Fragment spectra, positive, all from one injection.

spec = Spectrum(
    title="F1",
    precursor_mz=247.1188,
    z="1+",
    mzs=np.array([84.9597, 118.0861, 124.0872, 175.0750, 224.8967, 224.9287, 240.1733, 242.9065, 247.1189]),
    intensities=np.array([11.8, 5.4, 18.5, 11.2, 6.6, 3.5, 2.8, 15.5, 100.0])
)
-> Low-mass fragments fit 124.0872 C6H10N3+, 118.0861 C5H12NO2+. It comes off at 1.4 min.

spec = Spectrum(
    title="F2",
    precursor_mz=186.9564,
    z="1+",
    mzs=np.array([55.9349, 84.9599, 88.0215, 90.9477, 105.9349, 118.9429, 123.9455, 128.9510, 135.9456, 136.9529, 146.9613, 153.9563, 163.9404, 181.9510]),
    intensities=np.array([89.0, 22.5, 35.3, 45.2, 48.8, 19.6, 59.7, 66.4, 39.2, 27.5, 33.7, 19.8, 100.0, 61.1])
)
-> Reads as inorganic or metal-containing ion. It comes off at 1.4 min.

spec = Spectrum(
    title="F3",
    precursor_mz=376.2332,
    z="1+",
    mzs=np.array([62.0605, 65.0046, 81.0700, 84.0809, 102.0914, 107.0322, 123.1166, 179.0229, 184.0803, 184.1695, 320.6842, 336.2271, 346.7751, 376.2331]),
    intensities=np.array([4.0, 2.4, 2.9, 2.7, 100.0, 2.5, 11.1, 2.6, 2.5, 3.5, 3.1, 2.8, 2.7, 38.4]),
    ann=["", "", "", "", "C5H12NO+", "", "C9H15+", "", "", "", "", "", "", "C18H34NO7+ precursor"]
)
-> Tentative composition C18H34NO7+. It comes off at 1.4 min.

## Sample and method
Source given for the study: environmental samples
Instrument: Q Exactive
Preparation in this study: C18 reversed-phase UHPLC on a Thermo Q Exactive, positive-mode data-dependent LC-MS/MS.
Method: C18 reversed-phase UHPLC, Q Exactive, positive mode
Dataset: EMP 500 Metabolomics
Repository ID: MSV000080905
